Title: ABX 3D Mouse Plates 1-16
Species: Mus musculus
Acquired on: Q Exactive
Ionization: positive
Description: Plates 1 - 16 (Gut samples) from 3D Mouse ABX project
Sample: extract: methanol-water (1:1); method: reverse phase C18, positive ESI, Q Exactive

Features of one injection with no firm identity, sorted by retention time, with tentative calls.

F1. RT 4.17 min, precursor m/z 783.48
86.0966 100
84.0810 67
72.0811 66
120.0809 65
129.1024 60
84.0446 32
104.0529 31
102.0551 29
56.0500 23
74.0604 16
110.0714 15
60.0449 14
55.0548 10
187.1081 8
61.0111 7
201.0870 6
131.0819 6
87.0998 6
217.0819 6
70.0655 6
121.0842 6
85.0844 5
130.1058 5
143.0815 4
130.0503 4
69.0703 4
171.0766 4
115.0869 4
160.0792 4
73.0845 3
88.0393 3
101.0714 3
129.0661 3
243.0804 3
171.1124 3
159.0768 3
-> By mass alone: 131.0819 C5H11N2O2+, 129.1024 C6H13N2O+, 120.0809 C8H10N+, 110.0714 C5H8N3+, 102.0551 C4H8NO2+, 86.0966 C5H12N+, 84.0810 C5H10N+, 84.0446 C4H6NO+, 74.0604 C3H8NO+, 72.0811 C4H10N+, 70.0655 C4H8N+, 60.0449 C2H6NO+, 56.0500 C3H6N+, 55.0548 C4H7+. Often a marker: 120.0809 (phenylalanine immonium), 86.0966 (leucine or isoleucine immonium), 84.0810 (lysine or pipecolate immonium); isomers are possible.

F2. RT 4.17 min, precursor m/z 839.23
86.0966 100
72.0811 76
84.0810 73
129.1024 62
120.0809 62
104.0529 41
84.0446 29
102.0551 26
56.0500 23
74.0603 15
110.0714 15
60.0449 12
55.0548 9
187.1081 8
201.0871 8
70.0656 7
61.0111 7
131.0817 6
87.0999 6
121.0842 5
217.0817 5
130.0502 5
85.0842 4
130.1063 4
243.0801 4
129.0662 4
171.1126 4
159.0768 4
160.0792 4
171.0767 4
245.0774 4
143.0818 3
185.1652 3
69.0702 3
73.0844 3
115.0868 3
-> By mass alone: 131.0817 C5H11N2O2+, 129.1024 C6H13N2O+, 120.0809 C8H10N+, 110.0714 C5H8N3+, 102.0551 C4H8NO2+, 86.0966 C5H12N+, 84.0810 C5H10N+, 84.0446 C4H6NO+, 74.0603 C3H8NO+, 72.0811 C4H10N+, 70.0656 C4H8N+, 60.0449 C2H6NO+, 56.0500 C3H6N+, 55.0548 C4H7+. Often a marker: 120.0809 (phenylalanine immonium), 110.0714 (histidine immonium), 86.0966 (leucine or isoleucine immonium); isomers are possible.

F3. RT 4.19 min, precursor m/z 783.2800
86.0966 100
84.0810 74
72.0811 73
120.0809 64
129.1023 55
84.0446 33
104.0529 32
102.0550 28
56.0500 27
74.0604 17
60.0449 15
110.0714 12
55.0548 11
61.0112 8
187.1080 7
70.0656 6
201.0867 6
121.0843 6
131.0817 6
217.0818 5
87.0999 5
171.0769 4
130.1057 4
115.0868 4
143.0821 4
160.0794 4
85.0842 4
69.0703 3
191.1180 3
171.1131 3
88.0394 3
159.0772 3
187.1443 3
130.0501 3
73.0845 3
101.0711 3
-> By mass alone: 131.0817 C5H11N2O2+, 129.1023 C6H13N2O+, 120.0809 C8H10N+, 110.0714 C5H8N3+, 102.0550 C4H8NO2+, 86.0966 C5H12N+, 84.0810 C5H10N+, 84.0446 C4H6NO+, 74.0604 C3H8NO+, 72.0811 C4H10N+, 70.0656 C4H8N+, 60.0449 C2H6NO+, 56.0500 C3H6N+, 55.0548 C4H7+. Often a marker: 120.0809 (phenylalanine immonium), 86.0966 (leucine or isoleucine immonium), 84.0810 (lysine or pipecolate immonium); isomers are possible.

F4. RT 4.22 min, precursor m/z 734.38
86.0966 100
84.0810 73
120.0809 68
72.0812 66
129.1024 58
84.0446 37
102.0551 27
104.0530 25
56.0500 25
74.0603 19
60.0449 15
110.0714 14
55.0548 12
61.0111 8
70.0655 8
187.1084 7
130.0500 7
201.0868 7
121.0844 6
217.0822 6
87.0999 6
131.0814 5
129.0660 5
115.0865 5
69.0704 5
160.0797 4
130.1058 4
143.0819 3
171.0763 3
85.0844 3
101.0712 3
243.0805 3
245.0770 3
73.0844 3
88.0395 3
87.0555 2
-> By mass alone: 131.0814 C5H11N2O2+, 130.0500 C5H8NO3+, 129.1024 C6H13N2O+, 129.0660 C5H9N2O2+, 120.0809 C8H10N+, 110.0714 C5H8N3+, 102.0551 C4H8NO2+, 86.0966 C5H12N+, 84.0810 C5H10N+, 84.0446 C4H6NO+, 74.0603 C3H8NO+, 72.0812 C4H10N+, 70.0655 C4H8N+, 60.0449 C2H6NO+, 56.0500 C3H6N+, 55.0548 C4H7+. Often a marker: 120.0809 (phenylalanine immonium), 86.0966 (leucine or isoleucine immonium), 84.0810 (lysine or pipecolate immonium); isomers are possible.

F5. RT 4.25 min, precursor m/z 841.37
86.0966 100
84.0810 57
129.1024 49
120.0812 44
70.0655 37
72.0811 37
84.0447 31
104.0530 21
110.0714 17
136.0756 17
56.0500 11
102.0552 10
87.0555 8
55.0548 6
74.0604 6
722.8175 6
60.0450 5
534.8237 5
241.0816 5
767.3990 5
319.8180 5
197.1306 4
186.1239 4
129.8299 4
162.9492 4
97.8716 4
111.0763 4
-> By mass alone: 136.0756 C8H10NO+, 129.1024 C6H13N2O+, 120.0812 C8H10N+, 110.0714 C5H8N3+, 102.0552 C4H8NO2+, 87.0555 C3H7N2O+, 86.0966 C5H12N+, 84.0810 C5H10N+, 84.0447 C4H6NO+, 74.0604 C3H8NO+, 72.0811 C4H10N+, 70.0655 C4H8N+, 60.0450 C2H6NO+, 56.0500 C3H6N+, 55.0548 C4H7+. Often a marker: 136.0756 (tyrosine immonium), 120.0812 (phenylalanine immonium), 110.0714 (histidine immonium); isomers are possible.

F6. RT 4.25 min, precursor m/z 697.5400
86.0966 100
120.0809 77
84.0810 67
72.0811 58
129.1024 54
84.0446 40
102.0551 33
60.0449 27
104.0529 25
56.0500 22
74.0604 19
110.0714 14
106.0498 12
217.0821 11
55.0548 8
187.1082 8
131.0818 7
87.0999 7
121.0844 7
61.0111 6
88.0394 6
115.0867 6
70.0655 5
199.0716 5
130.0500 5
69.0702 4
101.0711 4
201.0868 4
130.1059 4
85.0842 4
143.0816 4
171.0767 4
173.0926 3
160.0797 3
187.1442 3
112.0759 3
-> By mass alone: 131.0818 C5H11N2O2+, 129.1024 C6H13N2O+, 120.0809 C8H10N+, 115.0867 C5H11N2O+, 110.0714 C5H8N3+, 106.0498 C3H8NO3+, 102.0551 C4H8NO2+, 88.0394 C3H6NO2+, 86.0966 C5H12N+, 84.0810 C5H10N+, 84.0446 C4H6NO+, 74.0604 C3H8NO+, 72.0811 C4H10N+, 70.0655 C4H8N+, 60.0449 C2H6NO+, 56.0500 C3H6N+, 55.0548 C4H7+. Often a marker: 120.0809 (phenylalanine immonium), 86.0966 (leucine or isoleucine immonium), 84.0810 (lysine or pipecolate immonium); isomers are possible.

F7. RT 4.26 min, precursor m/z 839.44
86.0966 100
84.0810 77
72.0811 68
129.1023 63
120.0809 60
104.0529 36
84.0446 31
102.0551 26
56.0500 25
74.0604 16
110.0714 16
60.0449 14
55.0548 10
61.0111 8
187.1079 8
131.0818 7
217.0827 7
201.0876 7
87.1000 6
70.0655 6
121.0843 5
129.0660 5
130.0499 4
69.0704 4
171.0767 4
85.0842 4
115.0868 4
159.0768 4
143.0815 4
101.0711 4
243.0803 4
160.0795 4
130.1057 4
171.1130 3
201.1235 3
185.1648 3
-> By mass alone: 131.0818 C5H11N2O2+, 129.1023 C6H13N2O+, 120.0809 C8H10N+, 110.0714 C5H8N3+, 102.0551 C4H8NO2+, 86.0966 C5H12N+, 84.0810 C5H10N+, 84.0446 C4H6NO+, 74.0604 C3H8NO+, 72.0811 C4H10N+, 70.0655 C4H8N+, 60.0449 C2H6NO+, 56.0500 C3H6N+, 55.0548 C4H7+. Often a marker: 120.0809 (phenylalanine immonium), 110.0714 (histidine immonium), 86.0966 (leucine or isoleucine immonium); isomers are possible.

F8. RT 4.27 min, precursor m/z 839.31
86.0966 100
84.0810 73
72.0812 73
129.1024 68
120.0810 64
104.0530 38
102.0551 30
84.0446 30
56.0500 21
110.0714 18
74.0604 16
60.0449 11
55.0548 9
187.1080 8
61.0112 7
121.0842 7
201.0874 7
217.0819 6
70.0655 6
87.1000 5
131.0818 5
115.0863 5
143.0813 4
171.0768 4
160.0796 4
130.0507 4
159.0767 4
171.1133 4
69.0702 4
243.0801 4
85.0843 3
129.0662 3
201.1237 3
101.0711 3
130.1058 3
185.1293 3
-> By mass alone: 131.0818 C5H11N2O2+, 129.1024 C6H13N2O+, 120.0810 C8H10N+, 110.0714 C5H8N3+, 102.0551 C4H8NO2+, 86.0966 C5H12N+, 84.0810 C5H10N+, 84.0446 C4H6NO+, 74.0604 C3H8NO+, 72.0812 C4H10N+, 70.0655 C4H8N+, 60.0449 C2H6NO+, 56.0500 C3H6N+, 55.0548 C4H7+. Often a marker: 120.0810 (phenylalanine immonium), 110.0714 (histidine immonium), 86.0966 (leucine or isoleucine immonium); isomers are possible.

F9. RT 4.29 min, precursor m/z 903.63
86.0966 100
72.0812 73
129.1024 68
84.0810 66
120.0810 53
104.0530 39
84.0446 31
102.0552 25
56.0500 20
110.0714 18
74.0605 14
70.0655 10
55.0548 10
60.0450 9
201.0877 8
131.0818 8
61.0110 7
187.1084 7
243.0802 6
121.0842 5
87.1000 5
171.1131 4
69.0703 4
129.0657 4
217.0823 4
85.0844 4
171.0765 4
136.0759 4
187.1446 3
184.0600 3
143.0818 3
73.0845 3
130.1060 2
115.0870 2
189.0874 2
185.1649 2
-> By mass alone: 131.0818 C5H11N2O2+, 129.1024 C6H13N2O+, 120.0810 C8H10N+, 110.0714 C5H8N3+, 102.0552 C4H8NO2+, 86.0966 C5H12N+, 84.0810 C5H10N+, 84.0446 C4H6NO+, 74.0605 C3H8NO+, 72.0812 C4H10N+, 70.0655 C4H8N+, 60.0450 C2H6NO+, 56.0500 C3H6N+, 55.0548 C4H7+. Often a marker: 120.0810 (phenylalanine immonium), 110.0714 (histidine immonium), 86.0966 (leucine or isoleucine immonium); isomers are possible.

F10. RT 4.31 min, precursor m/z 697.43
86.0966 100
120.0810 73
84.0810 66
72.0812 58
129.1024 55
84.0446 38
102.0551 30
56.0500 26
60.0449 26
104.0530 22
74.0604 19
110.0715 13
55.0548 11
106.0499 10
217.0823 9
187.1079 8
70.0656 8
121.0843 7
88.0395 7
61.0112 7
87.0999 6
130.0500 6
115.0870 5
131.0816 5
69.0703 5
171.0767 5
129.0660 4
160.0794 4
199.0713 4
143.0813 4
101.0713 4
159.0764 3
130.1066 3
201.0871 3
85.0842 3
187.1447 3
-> By mass alone: 130.0500 C5H8NO3+, 129.1024 C6H13N2O+, 120.0810 C8H10N+, 115.0870 C5H11N2O+, 110.0715 C5H8N3+, 106.0499 C3H8NO3+, 102.0551 C4H8NO2+, 88.0395 C3H6NO2+, 86.0966 C5H12N+, 84.0810 C5H10N+, 84.0446 C4H6NO+, 74.0604 C3H8NO+, 72.0812 C4H10N+, 70.0656 C4H8N+, 60.0449 C2H6NO+, 56.0500 C3H6N+, 55.0548 C4H7+. Often a marker: 120.0810 (phenylalanine immonium), 86.0966 (leucine or isoleucine immonium), 84.0810 (lysine or pipecolate immonium); isomers are possible.

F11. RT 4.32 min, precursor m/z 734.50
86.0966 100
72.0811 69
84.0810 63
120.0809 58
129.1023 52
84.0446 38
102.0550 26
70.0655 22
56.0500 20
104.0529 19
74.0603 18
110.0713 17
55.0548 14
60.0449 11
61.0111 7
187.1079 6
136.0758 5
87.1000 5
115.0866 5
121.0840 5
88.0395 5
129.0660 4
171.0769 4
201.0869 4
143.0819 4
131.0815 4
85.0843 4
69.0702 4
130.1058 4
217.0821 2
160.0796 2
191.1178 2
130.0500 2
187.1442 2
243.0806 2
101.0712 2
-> By mass alone: 136.0758 C8H10NO+, 129.1023 C6H13N2O+, 120.0809 C8H10N+, 110.0713 C5H8N3+, 102.0550 C4H8NO2+, 86.0966 C5H12N+, 84.0810 C5H10N+, 84.0446 C4H6NO+, 74.0603 C3H8NO+, 72.0811 C4H10N+, 70.0655 C4H8N+, 60.0449 C2H6NO+, 56.0500 C3H6N+, 55.0548 C4H7+. Often a marker: 120.0809 (phenylalanine immonium), 110.0713 (histidine immonium), 86.0966 (leucine or isoleucine immonium); isomers are possible.

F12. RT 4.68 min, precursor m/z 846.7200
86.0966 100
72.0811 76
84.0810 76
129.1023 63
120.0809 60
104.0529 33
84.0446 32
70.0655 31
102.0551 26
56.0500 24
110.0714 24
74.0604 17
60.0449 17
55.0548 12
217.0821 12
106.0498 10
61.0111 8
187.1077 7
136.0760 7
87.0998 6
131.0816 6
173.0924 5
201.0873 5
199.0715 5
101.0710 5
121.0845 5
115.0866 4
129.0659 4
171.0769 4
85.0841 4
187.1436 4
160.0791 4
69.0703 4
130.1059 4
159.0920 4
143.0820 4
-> By mass alone: 173.0924 C7H13N2O3+, 136.0760 C8H10NO+, 131.0816 C5H11N2O2+, 129.1023 C6H13N2O+, 120.0809 C8H10N+, 110.0714 C5H8N3+, 106.0498 C3H8NO3+, 102.0551 C4H8NO2+, 86.0966 C5H12N+, 84.0810 C5H10N+, 84.0446 C4H6NO+, 74.0604 C3H8NO+, 72.0811 C4H10N+, 70.0655 C4H8N+, 60.0449 C2H6NO+, 56.0500 C3H6N+, 55.0548 C4H7+. Often a marker: 120.0809 (phenylalanine immonium), 110.0714 (histidine immonium), 86.0966 (leucine or isoleucine immonium); isomers are possible.

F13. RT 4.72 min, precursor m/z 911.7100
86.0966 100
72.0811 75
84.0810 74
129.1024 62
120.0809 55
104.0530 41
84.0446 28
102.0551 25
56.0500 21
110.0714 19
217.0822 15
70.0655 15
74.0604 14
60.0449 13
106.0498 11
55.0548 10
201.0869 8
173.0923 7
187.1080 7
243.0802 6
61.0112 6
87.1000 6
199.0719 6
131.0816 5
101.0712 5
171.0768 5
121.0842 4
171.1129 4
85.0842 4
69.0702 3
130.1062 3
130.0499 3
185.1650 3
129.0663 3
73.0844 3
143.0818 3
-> By mass alone: 173.0923 C7H13N2O3+, 129.1024 C6H13N2O+, 120.0809 C8H10N+, 110.0714 C5H8N3+, 106.0498 C3H8NO3+, 102.0551 C4H8NO2+, 86.0966 C5H12N+, 84.0810 C5H10N+, 84.0446 C4H6NO+, 74.0604 C3H8NO+, 72.0811 C4H10N+, 70.0655 C4H8N+, 60.0449 C2H6NO+, 56.0500 C3H6N+, 55.0548 C4H7+. Often a marker: 120.0809 (phenylalanine immonium), 110.0714 (histidine immonium), 86.0966 (leucine or isoleucine immonium); isomers are possible.

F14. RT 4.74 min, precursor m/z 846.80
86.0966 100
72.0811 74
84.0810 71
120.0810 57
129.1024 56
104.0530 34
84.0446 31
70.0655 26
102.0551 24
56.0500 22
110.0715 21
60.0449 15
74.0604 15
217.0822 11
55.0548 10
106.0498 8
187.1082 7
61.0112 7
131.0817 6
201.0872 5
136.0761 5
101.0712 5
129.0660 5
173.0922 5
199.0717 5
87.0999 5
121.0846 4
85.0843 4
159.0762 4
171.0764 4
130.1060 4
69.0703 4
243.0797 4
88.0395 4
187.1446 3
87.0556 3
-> By mass alone: 136.0761 C8H10NO+, 131.0817 C5H11N2O2+, 129.1024 C6H13N2O+, 129.0660 C5H9N2O2+, 120.0810 C8H10N+, 110.0715 C5H8N3+, 106.0498 C3H8NO3+, 102.0551 C4H8NO2+, 101.0712 C4H9N2O+, 86.0966 C5H12N+, 84.0810 C5H10N+, 84.0446 C4H6NO+, 74.0604 C3H8NO+, 72.0811 C4H10N+, 70.0655 C4H8N+, 60.0449 C2H6NO+, 56.0500 C3H6N+, 55.0548 C4H7+. Often a marker: 120.0810 (phenylalanine immonium), 110.0715 (histidine immonium), 86.0966 (leucine or isoleucine immonium); isomers are possible.

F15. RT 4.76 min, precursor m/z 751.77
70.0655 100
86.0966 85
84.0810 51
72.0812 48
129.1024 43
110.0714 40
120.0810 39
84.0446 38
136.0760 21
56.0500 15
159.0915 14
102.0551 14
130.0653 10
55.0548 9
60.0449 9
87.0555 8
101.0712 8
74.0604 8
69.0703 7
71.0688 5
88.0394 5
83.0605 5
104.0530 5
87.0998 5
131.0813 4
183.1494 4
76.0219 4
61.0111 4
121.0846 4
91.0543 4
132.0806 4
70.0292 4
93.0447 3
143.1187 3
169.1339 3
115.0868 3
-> By mass alone: 159.0915 C10H11N2+, 136.0760 C8H10NO+, 130.0653 C9H8N+, 129.1024 C6H13N2O+, 120.0810 C8H10N+, 110.0714 C5H8N3+, 102.0551 C4H8NO2+, 101.0712 C4H9N2O+, 88.0394 C3H6NO2+, 87.0555 C3H7N2O+, 86.0966 C5H12N+, 84.0810 C5H10N+, 84.0446 C4H6NO+, 83.0605 C4H7N2+, 74.0604 C3H8NO+, 72.0812 C4H10N+, 70.0655 C4H8N+, 69.0703 C5H9+, 60.0449 C2H6NO+, 56.0500 C3H6N+, 55.0548 C4H7+. Often a marker: 136.0760 (tyrosine immonium), 120.0810 (phenylalanine immonium), 110.0714 (histidine immonium); isomers are possible.

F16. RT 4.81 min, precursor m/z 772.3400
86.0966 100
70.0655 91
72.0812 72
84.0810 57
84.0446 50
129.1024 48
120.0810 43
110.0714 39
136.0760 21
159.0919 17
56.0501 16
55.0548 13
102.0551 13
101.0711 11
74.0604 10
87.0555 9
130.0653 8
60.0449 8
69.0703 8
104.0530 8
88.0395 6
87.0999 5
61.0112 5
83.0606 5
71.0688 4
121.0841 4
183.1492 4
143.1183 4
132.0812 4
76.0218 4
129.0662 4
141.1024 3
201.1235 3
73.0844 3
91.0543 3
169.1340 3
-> By mass alone: 159.0919 C10H11N2+, 136.0760 C8H10NO+, 130.0653 C9H8N+, 129.1024 C6H13N2O+, 120.0810 C8H10N+, 110.0714 C5H8N3+, 102.0551 C4H8NO2+, 101.0711 C4H9N2O+, 88.0395 C3H6NO2+, 87.0555 C3H7N2O+, 86.0966 C5H12N+, 84.0810 C5H10N+, 84.0446 C4H6NO+, 74.0604 C3H8NO+, 72.0812 C4H10N+, 70.0655 C4H8N+, 69.0703 C5H9+, 60.0449 C2H6NO+, 56.0501 C3H6N+, 55.0548 C4H7+. Often a marker: 159.0919 (tryptophan immonium), 136.0760 (tyrosine immonium), 120.0810 (phenylalanine immonium); isomers are possible.
